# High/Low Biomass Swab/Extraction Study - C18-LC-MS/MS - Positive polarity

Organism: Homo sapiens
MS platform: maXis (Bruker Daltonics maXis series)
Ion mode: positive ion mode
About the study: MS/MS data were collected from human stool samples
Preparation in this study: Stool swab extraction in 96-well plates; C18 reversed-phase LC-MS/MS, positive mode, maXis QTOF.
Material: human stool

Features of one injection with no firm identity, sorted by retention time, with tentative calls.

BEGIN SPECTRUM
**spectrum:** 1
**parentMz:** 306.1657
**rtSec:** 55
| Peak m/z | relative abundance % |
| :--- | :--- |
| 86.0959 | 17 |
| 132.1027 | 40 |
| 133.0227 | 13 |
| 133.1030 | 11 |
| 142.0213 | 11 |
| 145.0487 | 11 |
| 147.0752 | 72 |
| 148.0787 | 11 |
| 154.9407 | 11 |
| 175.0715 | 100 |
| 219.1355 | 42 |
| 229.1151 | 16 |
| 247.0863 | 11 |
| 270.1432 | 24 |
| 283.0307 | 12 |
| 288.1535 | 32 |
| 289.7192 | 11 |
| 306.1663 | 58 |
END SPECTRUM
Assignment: Ion formula probably C12H24N3O6+.
Ranked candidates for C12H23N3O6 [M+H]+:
20% Ser-Ser-Leu, CC(C)CC(NC(=O)C(CO)NC(=O)C(N)CO)C(=O)O
13% Ser-Ser-Ile, CCC(C)C(NC(=O)C(CO)NC(=O)C(N)CO)C(=O)O
10% Leu-Ser-Ser, CC(C)CC(N)C(=O)NC(CO)C(=O)NC(CO)C(=O)O
57% other
Assigned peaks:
86.0959 C5H12N+
132.1027 C6H14NO2+ (loss of C6H10N2O4)
145.0487 C6H9O4+ (loss of C6H15N3O2)
147.0752 C5H11N2O3+ (loss of C7H13NO3)
175.0715 C6H11N2O4+ (loss of C6H13NO2)
219.1355 C9H19N2O4+ (loss of C3H5NO2)
270.1432 C12H20N3O4+ (loss of 2 H2O)
288.1535 C12H22N3O5+ (loss of H2O)
306.1663 C12H24N3O6+ (precursor)

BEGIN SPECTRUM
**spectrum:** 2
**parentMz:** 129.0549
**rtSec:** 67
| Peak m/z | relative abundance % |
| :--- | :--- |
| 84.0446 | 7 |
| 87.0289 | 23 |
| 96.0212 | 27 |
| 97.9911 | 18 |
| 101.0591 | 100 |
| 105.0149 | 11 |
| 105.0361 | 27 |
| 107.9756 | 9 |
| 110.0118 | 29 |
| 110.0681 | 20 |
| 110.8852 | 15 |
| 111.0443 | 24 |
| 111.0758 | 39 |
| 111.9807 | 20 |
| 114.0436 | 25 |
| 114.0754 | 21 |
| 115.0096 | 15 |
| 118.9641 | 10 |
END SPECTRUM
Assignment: C6H9O3+; most likely C6H8O3 as [M+H]+. No structure assigned.

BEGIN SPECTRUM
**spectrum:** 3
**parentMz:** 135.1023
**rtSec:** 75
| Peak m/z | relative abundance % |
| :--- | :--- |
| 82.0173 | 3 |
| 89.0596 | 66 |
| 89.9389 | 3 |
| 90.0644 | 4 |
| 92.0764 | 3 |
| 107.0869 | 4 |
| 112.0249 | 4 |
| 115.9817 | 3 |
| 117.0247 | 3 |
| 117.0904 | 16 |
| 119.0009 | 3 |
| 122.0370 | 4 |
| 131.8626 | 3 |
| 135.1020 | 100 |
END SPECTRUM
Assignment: [M+H]+ of C6H14O3, probably 2-(2-Ethoxyethoxy)ethanol, CCOCCOCCO. Class: Organooxygen compounds. This scan alone may not settle the call.
Ranked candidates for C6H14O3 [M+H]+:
75% 2-(2-Ethoxyethoxy)ethanol, CCOCCOCCO
25% other
Assigned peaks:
89.0596 C4H9O2+ (loss of C2H6O)
117.0904 C6H13O2+ (loss of H2O)
135.1020 C6H15O3+ (precursor)

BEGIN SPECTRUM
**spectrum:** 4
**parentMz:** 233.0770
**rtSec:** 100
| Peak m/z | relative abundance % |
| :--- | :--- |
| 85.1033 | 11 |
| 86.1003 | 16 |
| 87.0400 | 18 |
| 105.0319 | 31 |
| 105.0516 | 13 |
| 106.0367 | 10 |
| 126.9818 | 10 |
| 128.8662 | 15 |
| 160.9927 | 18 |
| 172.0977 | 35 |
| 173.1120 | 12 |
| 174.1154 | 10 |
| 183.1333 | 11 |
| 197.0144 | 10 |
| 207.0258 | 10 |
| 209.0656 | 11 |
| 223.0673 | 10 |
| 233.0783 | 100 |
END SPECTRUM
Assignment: Ion formula probably C11H14NaO4+. This ion alone may not settle the call. Much of the strong signal is not assigned to this ion.

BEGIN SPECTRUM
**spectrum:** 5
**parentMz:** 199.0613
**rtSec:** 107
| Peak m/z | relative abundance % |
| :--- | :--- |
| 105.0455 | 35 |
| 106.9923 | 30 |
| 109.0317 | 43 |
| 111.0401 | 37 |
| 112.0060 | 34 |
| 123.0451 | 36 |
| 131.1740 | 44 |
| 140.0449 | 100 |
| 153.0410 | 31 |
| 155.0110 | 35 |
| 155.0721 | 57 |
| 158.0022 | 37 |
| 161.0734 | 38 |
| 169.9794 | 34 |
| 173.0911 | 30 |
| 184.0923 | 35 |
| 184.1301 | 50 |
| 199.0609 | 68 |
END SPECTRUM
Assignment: Ion formula probably C9H11O5+. This scan alone may not settle the call. Much of the strong signal is not assigned to this ion.

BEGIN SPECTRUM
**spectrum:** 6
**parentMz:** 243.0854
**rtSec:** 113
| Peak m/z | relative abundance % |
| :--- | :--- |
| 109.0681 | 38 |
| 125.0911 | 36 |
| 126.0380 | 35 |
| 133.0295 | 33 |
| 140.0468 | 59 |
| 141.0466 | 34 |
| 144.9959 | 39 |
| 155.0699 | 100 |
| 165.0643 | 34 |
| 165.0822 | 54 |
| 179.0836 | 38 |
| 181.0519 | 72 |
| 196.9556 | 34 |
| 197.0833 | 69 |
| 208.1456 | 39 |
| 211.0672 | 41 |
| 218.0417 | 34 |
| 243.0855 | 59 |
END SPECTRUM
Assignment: Ion formula probably C11H15O6+. This scan alone may not settle the call. Much of the strong signal is not assigned to this ion.

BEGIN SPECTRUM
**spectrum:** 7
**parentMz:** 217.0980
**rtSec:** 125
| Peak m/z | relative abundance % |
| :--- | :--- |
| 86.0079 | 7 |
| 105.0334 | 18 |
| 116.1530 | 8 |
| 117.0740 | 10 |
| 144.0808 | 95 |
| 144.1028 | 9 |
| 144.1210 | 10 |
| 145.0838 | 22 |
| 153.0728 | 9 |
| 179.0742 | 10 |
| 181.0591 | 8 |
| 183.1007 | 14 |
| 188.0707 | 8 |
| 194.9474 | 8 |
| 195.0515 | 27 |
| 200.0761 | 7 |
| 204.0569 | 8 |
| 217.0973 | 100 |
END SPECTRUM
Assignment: Ion formula probably C12H13N2O2+.
Assigned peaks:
105.0334 C7H5O+ (loss of C5H8N2O)
144.0808 C10H10N+ (loss of C2H3NO2)
188.0707 C11H10NO2+ (loss of CH3N)
217.0973 C12H13N2O2+ (precursor)

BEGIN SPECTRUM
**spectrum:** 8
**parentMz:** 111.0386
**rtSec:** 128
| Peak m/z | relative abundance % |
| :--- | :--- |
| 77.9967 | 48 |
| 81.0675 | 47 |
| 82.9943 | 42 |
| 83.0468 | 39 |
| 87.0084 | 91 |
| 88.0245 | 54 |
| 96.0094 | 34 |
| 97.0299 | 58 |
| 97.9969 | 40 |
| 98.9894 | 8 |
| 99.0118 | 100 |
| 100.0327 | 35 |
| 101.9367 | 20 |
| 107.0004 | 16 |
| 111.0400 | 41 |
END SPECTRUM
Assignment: No annotation.

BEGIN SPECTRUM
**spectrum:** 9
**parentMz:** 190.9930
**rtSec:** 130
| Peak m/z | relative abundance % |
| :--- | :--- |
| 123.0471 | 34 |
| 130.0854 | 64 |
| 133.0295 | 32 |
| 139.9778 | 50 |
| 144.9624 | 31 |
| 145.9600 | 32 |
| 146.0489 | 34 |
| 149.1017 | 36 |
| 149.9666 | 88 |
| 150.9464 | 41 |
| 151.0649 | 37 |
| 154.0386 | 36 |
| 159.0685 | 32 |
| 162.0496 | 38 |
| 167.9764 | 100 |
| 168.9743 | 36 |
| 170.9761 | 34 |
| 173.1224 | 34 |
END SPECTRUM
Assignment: Unknown.

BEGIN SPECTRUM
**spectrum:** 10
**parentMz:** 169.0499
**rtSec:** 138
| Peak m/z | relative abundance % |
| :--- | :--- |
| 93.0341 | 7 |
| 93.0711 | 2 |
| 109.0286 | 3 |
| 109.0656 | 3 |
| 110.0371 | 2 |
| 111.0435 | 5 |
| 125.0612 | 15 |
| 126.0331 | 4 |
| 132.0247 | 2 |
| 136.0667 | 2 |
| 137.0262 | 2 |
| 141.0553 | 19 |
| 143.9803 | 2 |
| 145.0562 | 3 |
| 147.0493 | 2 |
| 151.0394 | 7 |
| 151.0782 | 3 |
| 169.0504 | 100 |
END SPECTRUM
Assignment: C8H9O4+; most likely C8H8O4 as [M+H]+. No structure assigned.
Ranked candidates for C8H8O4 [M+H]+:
6% 2-hydroxy-5-methoxy-3-methylcyclohexa-2,5-diene-1,4-dione, COC1=CC(=O)C(O)=C(C)C1=O
5% 2-hydroxy-2-methoxycyclohepta-4,6-diene-1,3-dione, COC1(O)C(=O)C=CC=CC1=O
89% other
Assigned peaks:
93.0341 C6H5O+ (loss of C2H4O3)
109.0286 C6H5O2+ (loss of C2H4O2)
111.0435 C6H7O2+ (loss of C2H2O2)
125.0612 C7H9O2+ (loss of CO2)
141.0553 C7H9O3+ (loss of CO)
151.0394 C8H7O3+ (loss of H2O)
169.0504 C8H9O4+ (precursor)

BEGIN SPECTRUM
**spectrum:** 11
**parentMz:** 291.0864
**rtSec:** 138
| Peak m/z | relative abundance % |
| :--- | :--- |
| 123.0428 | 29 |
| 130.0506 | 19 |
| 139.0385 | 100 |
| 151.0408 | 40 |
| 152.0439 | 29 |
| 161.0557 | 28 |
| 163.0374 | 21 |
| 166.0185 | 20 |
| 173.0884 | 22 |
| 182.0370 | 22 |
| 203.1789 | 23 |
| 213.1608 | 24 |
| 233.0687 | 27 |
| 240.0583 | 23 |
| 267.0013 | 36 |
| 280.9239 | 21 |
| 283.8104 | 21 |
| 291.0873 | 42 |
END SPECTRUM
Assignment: Ion formula probably C15H15O6+. Much of the strong signal is not assigned to this ion.

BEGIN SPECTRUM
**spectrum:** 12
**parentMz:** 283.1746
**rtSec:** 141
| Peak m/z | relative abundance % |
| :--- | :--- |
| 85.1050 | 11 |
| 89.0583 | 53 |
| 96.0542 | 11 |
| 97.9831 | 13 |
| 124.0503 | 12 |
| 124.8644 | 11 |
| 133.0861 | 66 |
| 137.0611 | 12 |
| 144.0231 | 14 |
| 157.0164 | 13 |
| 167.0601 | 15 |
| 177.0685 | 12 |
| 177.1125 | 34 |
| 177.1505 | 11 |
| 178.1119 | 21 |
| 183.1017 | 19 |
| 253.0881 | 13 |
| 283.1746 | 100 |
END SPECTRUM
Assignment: Tentatively Hexaethylene glycol, OCCOCCOCCOCCOCCOCCO (C12H26O7, [M+H]+).

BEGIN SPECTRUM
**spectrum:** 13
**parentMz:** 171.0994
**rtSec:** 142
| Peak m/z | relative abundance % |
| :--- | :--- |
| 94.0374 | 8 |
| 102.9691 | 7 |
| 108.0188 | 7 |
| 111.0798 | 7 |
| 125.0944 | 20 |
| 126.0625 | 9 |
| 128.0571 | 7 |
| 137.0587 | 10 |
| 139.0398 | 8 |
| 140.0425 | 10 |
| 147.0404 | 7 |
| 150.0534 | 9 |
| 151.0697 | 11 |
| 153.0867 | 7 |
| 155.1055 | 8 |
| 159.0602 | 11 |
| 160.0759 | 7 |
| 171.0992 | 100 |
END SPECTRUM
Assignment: Precursor loses CH2O2 to 125.0944.

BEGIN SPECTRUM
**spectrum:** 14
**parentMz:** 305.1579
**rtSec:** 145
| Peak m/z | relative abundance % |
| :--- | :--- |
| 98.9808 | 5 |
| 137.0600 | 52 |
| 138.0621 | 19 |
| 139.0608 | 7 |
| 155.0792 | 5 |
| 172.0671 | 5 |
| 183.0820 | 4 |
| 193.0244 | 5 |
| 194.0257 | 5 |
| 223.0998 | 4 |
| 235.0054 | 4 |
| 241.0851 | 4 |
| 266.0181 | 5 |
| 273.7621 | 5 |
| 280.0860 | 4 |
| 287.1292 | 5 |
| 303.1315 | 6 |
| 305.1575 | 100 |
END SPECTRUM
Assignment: Tentatively Hexaethylene glycol, OCCOCCOCCOCCOCCOCCO or a related isomer (C12H26O7, [M+Na]+). This ion alone may not settle the call.
Assigned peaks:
137.0600 C8H9O2+ (loss of C4H17NaO5)
139.0608 C4H11O5+ (loss of C8H15NaO2)
305.1575 C12H26NaO7+ (precursor)

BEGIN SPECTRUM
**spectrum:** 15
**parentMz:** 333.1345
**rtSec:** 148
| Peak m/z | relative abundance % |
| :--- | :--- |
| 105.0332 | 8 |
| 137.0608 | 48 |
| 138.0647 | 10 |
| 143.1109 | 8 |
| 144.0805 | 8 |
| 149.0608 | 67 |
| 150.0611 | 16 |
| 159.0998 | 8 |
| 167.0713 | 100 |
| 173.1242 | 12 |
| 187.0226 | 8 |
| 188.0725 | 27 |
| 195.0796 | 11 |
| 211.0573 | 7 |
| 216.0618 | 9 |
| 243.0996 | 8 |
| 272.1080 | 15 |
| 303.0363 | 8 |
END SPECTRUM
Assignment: Ion formula probably C18H21O6+.
Assigned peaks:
105.0332 C7H5O+
137.0608 C8H9O2+ (loss of C10H12O4)
149.0608 C9H9O2+ (loss of C9H12O4)
167.0713 C9H11O3+ (loss of C9H10O3)
187.0226 C7H7O6+ (loss of C11H14)
195.0796 C14H11O+ (loss of C4H10O5)
243.0996 C15H15O3+ (loss of C3H6O3)

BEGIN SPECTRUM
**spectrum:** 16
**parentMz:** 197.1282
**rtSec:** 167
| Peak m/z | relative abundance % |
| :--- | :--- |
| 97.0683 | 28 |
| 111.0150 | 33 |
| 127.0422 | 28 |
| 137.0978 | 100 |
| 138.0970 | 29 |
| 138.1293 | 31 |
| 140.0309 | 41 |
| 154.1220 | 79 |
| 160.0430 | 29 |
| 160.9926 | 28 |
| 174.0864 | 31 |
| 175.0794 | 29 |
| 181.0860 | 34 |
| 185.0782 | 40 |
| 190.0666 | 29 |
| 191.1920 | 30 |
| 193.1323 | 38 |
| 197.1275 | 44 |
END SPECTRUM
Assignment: Ion formula probably C10H17N2O2+. Much of the strong signal is not assigned to this ion.

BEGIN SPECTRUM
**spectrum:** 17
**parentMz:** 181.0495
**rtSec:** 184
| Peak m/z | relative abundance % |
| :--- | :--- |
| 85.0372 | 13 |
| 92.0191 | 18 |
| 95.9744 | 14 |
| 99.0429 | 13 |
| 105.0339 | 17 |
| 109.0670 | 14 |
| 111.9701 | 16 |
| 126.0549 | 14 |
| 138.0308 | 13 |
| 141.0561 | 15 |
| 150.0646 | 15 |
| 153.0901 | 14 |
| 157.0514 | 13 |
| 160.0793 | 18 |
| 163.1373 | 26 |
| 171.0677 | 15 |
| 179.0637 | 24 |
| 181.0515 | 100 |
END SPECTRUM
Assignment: Ion formula probably C9H9O4+. This scan alone may not settle the call. Much of the strong signal is not assigned to this ion.

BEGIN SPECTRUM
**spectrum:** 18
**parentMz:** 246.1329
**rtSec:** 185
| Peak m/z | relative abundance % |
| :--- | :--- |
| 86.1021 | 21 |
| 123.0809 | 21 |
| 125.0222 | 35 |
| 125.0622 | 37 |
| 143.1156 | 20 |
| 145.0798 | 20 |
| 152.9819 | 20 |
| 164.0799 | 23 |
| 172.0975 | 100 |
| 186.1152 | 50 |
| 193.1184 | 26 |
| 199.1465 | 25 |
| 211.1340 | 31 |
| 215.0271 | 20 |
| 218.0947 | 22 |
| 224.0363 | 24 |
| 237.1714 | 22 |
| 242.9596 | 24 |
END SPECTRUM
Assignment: Ion formula probably C11H20NO5+. This scan alone may not settle the call. Much of the strong signal is not assigned to this ion.

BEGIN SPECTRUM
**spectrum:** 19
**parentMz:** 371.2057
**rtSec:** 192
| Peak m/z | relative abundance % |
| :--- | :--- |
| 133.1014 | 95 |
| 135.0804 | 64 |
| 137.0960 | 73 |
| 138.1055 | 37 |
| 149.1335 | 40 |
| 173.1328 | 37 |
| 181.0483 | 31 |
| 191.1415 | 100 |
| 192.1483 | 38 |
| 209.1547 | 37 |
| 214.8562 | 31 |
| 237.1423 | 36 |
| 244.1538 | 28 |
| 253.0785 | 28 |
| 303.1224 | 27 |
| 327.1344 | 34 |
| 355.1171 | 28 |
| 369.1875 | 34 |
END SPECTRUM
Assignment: Ion formula probably C19H31O7+. This scan alone may not settle the call. Much of the strong signal is not assigned to this ion.

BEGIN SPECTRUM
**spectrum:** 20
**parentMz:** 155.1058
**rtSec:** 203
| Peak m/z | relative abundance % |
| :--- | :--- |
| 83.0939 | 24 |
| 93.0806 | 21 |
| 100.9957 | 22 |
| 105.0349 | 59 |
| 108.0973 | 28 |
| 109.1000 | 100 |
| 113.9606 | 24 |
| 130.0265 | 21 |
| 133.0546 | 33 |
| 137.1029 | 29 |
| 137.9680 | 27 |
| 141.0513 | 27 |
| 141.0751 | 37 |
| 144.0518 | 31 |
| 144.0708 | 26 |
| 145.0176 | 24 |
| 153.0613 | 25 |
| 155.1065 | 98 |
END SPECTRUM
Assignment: Composition C9H15O2+; not identified further. This scan alone may not settle the call. Much of the strong signal is not assigned to this ion.

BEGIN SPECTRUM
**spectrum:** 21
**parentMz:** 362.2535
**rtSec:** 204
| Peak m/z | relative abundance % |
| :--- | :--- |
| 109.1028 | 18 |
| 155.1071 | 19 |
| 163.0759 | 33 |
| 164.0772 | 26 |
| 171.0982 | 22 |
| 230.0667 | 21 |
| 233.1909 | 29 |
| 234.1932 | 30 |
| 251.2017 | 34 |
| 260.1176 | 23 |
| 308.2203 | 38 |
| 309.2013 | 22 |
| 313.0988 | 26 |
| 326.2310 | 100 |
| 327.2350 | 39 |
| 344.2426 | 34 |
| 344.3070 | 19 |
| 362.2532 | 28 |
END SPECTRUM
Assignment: Precursor loses H2O to 344.2426, 2 H2O to 326.2310, 3 H2O to 308.2203. Low-mass fragments fit 109.1028 C8H13+.

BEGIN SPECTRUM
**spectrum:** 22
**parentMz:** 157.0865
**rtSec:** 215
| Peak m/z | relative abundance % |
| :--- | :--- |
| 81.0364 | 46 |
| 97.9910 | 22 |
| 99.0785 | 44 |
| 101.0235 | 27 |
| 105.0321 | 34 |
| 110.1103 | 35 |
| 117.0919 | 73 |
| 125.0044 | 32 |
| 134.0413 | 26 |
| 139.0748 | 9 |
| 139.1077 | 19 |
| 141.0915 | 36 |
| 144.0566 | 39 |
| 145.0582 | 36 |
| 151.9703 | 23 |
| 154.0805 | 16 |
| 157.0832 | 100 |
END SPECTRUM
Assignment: Precursor loses H2O to 139.0748, C4H8 to 101.0235. Low-mass fragments fit 101.0235 C4H5O3+.

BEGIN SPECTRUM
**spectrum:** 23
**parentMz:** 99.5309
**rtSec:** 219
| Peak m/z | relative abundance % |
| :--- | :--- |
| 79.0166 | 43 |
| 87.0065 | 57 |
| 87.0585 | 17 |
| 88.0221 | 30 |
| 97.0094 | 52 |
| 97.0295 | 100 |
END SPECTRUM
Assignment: No confident match or formula.

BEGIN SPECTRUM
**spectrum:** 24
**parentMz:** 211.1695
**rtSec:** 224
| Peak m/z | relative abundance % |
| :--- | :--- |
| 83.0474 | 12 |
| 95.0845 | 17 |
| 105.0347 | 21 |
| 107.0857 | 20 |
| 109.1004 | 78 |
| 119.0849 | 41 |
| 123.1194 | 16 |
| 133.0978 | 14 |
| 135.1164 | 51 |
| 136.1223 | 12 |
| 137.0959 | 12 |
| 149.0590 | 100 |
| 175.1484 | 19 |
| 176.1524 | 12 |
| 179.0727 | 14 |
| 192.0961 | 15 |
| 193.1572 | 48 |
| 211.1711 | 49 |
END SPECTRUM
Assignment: Ion formula probably C13H23O2+. This scan alone may not settle the call.

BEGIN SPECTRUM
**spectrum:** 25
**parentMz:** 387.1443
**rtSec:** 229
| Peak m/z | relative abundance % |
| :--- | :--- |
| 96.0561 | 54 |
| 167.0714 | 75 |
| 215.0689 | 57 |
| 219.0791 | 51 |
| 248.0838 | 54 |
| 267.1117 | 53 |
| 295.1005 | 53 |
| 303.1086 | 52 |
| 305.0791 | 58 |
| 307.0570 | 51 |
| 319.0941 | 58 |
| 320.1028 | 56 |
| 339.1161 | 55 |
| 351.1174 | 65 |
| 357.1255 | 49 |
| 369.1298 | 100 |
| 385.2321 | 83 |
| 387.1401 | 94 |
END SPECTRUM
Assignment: Ion formula probably C21H23O7+. Much of the strong signal is not assigned to this ion.
